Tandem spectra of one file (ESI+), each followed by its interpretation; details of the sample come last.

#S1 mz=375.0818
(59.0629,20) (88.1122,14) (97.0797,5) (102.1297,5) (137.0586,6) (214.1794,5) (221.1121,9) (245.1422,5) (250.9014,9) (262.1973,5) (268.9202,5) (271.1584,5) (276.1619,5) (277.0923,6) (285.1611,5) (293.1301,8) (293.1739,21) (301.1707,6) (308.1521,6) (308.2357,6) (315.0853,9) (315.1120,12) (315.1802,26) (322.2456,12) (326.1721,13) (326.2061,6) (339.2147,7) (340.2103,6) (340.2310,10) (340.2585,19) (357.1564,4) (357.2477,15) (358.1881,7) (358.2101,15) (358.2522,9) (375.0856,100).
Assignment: Small ions: 88.1122 C5H14N+. RT 28 s.

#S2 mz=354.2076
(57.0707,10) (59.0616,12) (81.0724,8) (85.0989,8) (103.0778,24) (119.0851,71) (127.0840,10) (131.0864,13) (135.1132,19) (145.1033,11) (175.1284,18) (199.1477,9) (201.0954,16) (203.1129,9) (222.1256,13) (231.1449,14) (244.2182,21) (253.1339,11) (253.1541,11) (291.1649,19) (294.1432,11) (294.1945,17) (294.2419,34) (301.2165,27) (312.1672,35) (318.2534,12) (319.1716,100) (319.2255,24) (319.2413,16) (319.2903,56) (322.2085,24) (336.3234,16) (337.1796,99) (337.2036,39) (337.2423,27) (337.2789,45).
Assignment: Precursor loses NH3 to 337.1796, H2O + NH3 to 319.1716. Small ions: 119.0851 C9H11+, 57.0707 C4H9+. RT 55 s.

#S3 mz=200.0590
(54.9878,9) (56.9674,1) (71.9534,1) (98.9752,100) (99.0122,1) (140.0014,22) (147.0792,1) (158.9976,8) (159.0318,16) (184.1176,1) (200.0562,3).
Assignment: Reads as calcium adduct ion (CaC7H14NO3+). RT 57 s.

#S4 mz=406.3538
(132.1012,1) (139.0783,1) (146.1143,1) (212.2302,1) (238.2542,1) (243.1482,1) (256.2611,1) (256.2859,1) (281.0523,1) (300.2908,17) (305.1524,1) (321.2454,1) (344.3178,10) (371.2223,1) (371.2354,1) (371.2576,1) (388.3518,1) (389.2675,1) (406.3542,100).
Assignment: Ranked ion formulas (unconfirmed): C22H48NO5+ (38% of fragment height). RT 61 s.

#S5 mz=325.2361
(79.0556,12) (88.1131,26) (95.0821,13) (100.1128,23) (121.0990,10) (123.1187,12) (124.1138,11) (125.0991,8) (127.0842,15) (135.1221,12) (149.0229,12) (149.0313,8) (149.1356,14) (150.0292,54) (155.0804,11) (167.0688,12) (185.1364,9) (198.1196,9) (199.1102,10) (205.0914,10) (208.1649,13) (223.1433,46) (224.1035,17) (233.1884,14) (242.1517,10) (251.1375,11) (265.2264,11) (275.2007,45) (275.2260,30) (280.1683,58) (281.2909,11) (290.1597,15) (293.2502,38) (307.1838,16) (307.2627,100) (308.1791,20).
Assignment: Small ions: 100.1128 C6H14N+. RT 80 s.

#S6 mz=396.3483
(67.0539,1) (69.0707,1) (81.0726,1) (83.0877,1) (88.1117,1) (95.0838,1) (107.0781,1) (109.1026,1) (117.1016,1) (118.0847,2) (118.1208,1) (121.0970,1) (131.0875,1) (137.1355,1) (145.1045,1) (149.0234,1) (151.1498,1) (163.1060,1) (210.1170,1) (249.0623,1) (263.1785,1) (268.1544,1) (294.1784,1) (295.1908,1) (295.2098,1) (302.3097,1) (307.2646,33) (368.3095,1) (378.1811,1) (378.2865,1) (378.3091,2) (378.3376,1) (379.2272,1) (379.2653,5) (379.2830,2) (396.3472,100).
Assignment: Best ion formula, uncertain: C24H46NO3+. RT 85 s.
Fragment ions: 396.3472 C24H46NO3+ (precursor); 307.2646 C20H35O2+ (loss of C4H11NO)

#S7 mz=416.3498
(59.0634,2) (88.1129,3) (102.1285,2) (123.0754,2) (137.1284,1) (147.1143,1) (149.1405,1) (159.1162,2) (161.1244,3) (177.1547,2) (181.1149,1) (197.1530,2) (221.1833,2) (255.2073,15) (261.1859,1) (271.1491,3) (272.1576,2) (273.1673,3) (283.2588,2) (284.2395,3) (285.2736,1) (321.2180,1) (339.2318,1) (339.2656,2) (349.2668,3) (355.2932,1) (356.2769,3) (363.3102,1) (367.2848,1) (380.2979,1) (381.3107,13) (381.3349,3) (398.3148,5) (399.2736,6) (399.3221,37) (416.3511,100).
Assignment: Precursor loses NH3 to 399.3221. Ranked ion formulas (unconfirmed): C22H46N3O4+ (57% of fragment height). If right, neutral C22H45N3O4, [M+H]+. Assuming C22H46N3O4+: peaks explained: 399.3221 C22H43N2O4+, 381.3107 C22H41N2O3+, 339.2656 C19H35N2O3+, 255.2073 C14H27N2O2+, 197.1530 C12H21O2+, 159.1162 C12H15+, 102.1285 C6H16N+, 88.1129 C5H14N+. RT 90 s.

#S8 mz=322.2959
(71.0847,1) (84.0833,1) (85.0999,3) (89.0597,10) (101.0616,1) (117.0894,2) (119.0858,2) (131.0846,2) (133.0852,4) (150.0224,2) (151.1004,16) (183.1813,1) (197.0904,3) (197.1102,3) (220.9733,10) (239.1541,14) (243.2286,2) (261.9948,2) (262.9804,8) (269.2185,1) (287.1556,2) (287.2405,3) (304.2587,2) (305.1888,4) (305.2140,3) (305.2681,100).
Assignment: Precursor loses NH3 to 305.2681. Small ions: 89.0597 C4H9O2+. RT 95 s.

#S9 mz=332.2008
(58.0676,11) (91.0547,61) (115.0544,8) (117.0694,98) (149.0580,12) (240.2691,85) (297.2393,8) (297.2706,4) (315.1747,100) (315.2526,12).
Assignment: Best ion formula, uncertain: C23H26NO+. RT 95 s.
Fragment ions: 315.1747 C23H23O+ (loss of NH3); 117.0694 C9H9+; 115.0544 C9H7+; 91.0547 C7H7+

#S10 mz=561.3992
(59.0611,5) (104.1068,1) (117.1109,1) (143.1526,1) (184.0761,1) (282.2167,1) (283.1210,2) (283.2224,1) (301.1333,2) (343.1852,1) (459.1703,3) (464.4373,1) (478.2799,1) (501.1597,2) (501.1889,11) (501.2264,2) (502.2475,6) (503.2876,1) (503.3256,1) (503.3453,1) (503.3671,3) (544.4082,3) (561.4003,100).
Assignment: Small ions: 104.1068 C5H14NO+, 59.0611 C2H7N2+. RT 104 s.

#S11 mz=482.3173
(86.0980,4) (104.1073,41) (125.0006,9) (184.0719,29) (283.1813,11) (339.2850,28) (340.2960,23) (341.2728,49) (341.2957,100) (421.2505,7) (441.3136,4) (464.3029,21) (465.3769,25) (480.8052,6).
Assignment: Best ion formula, uncertain: C23H47NO7P+. What was isolated is the M+2 isotope of that ion. RT 106 s.

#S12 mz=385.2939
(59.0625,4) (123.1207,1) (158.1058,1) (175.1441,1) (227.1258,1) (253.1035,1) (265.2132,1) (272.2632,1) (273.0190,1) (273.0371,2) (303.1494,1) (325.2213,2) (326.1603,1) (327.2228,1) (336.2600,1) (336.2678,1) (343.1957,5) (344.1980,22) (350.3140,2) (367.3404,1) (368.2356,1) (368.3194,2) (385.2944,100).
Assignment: Best ion formula, uncertain: C20H42NaO5+. Another ion of the same compound would help confirm this. RT 108 s.

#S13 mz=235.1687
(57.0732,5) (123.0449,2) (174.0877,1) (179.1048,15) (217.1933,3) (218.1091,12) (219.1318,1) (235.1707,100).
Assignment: Best ion formula, uncertain: C15H23O2+. The call may need more than this one scan. RT 110 s.

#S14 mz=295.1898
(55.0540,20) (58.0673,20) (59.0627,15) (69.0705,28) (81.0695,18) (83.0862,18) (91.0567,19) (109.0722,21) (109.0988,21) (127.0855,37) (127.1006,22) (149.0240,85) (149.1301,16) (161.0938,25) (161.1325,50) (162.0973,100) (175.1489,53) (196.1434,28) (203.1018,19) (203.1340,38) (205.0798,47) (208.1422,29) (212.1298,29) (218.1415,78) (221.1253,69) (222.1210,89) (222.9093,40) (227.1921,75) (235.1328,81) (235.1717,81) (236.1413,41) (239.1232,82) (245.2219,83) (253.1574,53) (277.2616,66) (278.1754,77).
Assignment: Small ions: 161.1325 C12H17+, 83.0862 C6H11+, 81.0695 C6H9+, 69.0705 C5H9+, 55.0540 C4H7+. RT 127 s.

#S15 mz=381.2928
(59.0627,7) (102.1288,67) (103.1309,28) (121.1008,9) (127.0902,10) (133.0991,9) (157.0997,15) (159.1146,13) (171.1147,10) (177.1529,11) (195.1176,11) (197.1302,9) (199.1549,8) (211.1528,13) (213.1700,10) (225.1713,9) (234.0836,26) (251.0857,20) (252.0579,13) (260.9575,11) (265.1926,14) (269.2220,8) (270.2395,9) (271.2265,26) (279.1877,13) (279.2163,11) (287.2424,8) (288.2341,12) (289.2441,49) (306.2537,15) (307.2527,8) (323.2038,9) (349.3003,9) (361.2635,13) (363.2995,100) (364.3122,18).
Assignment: Small ions: 121.1008 C9H13+. RT 128 s.

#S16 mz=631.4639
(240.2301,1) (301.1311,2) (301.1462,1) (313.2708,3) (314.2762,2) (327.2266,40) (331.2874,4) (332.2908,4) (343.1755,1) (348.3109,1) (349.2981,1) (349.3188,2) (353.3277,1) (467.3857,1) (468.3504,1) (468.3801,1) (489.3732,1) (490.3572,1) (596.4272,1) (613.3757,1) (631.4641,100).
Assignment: Ranked ion formulas (unconfirmed): C32H63N4O8+ (87% of fragment height). RT 147 s.

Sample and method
Organism: Mus musculus
Sample metadata: treatment: adipocyte conditioned medium, palmitate + oleate; genotype: RAGE knockout; material: macrophages; method: QTOF positive mode
Project: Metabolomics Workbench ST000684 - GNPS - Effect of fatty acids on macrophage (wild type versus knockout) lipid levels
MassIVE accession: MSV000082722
